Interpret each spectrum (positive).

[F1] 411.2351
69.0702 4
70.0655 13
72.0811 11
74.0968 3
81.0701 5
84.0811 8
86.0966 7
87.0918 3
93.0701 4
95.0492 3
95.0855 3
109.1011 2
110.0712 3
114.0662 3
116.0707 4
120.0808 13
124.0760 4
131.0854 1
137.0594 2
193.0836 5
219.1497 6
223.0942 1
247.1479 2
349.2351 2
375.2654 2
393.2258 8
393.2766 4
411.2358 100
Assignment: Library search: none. Formula candidates: C18H31N6O5+ (95% of fragment height). Losses from the precursor: H2O to 393.2258. Fragments with one fitting formula: 131.0854 C10H11+, 124.0760 C7H10NO+, 120.0808 C8H10N+, 116.0707 C5H10NO2+, 109.1011 C8H13+, 95.0855 C7H11+, 93.0701 C7H9+, 87.0918 C4H11N2+, 86.0966 C5H12N+, 84.0811 C5H10N+, 81.0701 C6H9+, 74.0968 C4H12N+, 72.0811 C4H10N+, 70.0655 C4H8N+, 69.0702 C5H9+. Commonly read as 120.0808 (phenylalanine immonium), 86.0966 (leucine or isoleucine immonium), 84.0811 (lysine or pipecolate immonium), though other structures fit. It comes off at 170 s.

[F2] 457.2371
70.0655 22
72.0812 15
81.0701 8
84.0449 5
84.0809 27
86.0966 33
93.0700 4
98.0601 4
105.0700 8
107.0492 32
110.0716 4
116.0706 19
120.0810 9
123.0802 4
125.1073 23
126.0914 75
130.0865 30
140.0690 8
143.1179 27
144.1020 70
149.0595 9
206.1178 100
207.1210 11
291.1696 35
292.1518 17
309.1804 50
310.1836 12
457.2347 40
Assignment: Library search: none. Formula candidates: C22H37N2O6S+ (96% of fragment height). Fragments with one fitting formula: 144.1020 C7H14NO2+, 130.0865 C6H12NO2+, 125.1073 C7H13N2+, 120.0810 C8H10N+, 116.0706 C5H10NO2+, 105.0700 C8H9+, 86.0966 C5H12N+, 84.0809 C5H10N+, 81.0701 C6H9+, 72.0812 C4H10N+, 70.0655 C4H8N+. Commonly read as 86.0966 (leucine or isoleucine immonium), 84.0809 (lysine or pipecolate immonium), 70.0655 (proline immonium), though other structures fit. It comes off at 170 s.

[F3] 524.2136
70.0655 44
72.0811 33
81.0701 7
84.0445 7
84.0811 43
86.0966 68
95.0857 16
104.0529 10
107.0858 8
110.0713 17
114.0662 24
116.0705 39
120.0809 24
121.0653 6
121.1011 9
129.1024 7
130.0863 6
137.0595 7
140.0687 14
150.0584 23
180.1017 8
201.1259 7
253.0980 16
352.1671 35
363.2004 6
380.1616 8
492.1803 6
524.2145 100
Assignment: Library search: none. No confident formula. Fragments with one fitting formula: 129.1024 C6H13N2O+, 121.1011 C9H13+, 121.0653 C8H9O+, 120.0809 C8H10N+, 116.0705 C5H10NO2+, 107.0858 C8H11+, 95.0857 C7H11+, 86.0966 C5H12N+, 84.0811 C5H10N+, 84.0445 C4H6NO+, 81.0701 C6H9+, 72.0811 C4H10N+, 70.0655 C4H8N+. Commonly read as 120.0809 (phenylalanine immonium), 86.0966 (leucine or isoleucine immonium), 84.0811 (lysine or pipecolate immonium), though other structures fit. It comes off at 170 s.

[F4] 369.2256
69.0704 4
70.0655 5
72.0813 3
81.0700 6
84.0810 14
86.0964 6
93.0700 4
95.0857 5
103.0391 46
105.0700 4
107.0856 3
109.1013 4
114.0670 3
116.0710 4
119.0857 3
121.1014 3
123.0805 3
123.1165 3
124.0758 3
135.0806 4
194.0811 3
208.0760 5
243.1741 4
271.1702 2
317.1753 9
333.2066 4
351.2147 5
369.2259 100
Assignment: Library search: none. No confident formula. Losses from the precursor: H2O to 351.2147. Fragments with one fitting formula: 135.0806 C9H11O+, 124.0758 C7H10NO+, 123.1165 C9H15+, 121.1014 C9H13+, 119.0857 C9H11+, 116.0710 C5H10NO2+, 109.1013 C8H13+, 107.0856 C8H11+, 105.0700 C8H9+, 103.0391 C4H7O3+, 95.0857 C7H11+, 93.0700 C7H9+, 86.0964 C5H12N+, 84.0810 C5H10N+, 81.0700 C6H9+, 72.0813 C4H10N+, 70.0655 C4H8N+, 69.0704 C5H9+. Commonly read as 84.0810 (lysine or pipecolate immonium), though other structures fit. It comes off at 170 s.

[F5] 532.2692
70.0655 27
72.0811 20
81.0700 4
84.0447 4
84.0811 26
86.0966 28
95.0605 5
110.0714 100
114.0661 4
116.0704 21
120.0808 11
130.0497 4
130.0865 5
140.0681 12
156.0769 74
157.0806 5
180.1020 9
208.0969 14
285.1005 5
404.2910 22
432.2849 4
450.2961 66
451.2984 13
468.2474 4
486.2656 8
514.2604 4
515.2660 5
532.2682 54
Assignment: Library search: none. Formula candidates: C24H42N3O8S+ (89% of fragment height); C24H44N3O6P2+ (93% of fragment height). Fragments with one fitting formula: 120.0808 C8H10N+, 116.0704 C5H10NO2+, 86.0966 C5H12N+, 84.0811 C5H10N+, 72.0811 C4H10N+, 70.0655 C4H8N+. Commonly read as 86.0966 (leucine or isoleucine immonium), 84.0811 (lysine or pipecolate immonium), 70.0655 (proline immonium), though other structures fit. It comes off at 170 s.

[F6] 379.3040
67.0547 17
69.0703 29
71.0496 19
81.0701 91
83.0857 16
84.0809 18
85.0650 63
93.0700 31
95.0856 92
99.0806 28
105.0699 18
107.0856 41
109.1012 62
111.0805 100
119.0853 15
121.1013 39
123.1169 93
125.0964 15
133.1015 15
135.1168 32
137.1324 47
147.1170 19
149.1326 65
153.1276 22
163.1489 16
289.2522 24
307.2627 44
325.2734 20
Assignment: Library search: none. No confident formula. Losses from the precursor: 3 H2O to 325.2734. Fragments with one fitting formula: 163.1489 C12H19+, 153.1276 C10H17O+, 149.1326 C11H17+, 147.1170 C11H15+, 137.1324 C10H17+, 135.1168 C10H15+, 133.1015 C10H13+, 125.0964 C8H13O+, 123.1169 C9H15+, 121.1013 C9H13+, 119.0853 C9H11+, 111.0805 C7H11O+, 109.1012 C8H13+, 107.0856 C8H11+, 105.0699 C8H9+, 99.0806 C6H11O+, 95.0856 C7H11+, 93.0700 C7H9+, 85.0650 C5H9O+, 84.0809 C5H10N+, 83.0857 C6H11+, 81.0701 C6H9+, 71.0496 C4H7O+, 69.0703 C5H9+, 67.0547 C5H7+. Commonly read as 84.0809 (lysine or pipecolate immonium), though other structures fit. It comes off at 171 s.

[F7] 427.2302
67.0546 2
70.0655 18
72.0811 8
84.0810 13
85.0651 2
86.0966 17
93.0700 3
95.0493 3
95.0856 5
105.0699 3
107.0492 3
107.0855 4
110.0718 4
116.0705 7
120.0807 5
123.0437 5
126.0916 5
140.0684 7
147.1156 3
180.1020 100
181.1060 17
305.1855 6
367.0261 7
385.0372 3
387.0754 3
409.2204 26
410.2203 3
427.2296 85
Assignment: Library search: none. No confident formula. Losses from the precursor: H2O to 409.2204. Fragments with one fitting formula: 126.0916 C7H12NO+, 120.0807 C8H10N+, 116.0705 C5H10NO2+, 95.0856 C7H11+, 86.0966 C5H12N+, 84.0810 C5H10N+, 72.0811 C4H10N+, 70.0655 C4H8N+. Commonly read as 86.0966 (leucine or isoleucine immonium), 70.0655 (proline immonium), though other structures fit. It comes off at 171 s.

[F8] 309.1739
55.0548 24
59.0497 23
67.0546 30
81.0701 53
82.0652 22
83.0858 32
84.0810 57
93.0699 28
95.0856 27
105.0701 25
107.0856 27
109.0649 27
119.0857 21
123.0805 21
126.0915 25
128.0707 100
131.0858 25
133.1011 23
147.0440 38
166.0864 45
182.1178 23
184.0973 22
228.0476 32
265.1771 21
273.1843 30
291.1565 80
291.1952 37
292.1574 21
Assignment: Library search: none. No confident formula. Fragments with one fitting formula: 133.1011 C10H13+, 131.0858 C10H11+, 126.0915 C7H12NO+, 119.0857 C9H11+, 109.0649 C7H9O+, 107.0856 C8H11+, 105.0701 C8H9+, 95.0856 C7H11+, 93.0699 C7H9+, 84.0810 C5H10N+, 83.0858 C6H11+, 82.0652 C5H8N+, 81.0701 C6H9+, 67.0546 C5H7+, 59.0497 C3H7O+, 55.0548 C4H7+. Commonly read as 84.0810 (lysine or pipecolate immonium), though other structures fit. It comes off at 171 s.

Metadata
Species: Mus musculus
Instrument: Q Exactive
Preparation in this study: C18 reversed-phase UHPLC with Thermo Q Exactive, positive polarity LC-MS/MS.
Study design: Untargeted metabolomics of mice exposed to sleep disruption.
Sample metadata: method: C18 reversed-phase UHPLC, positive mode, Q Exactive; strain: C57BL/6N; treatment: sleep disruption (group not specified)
Title: ONR MouseStudy
Keywords: Sleep disruption
Repository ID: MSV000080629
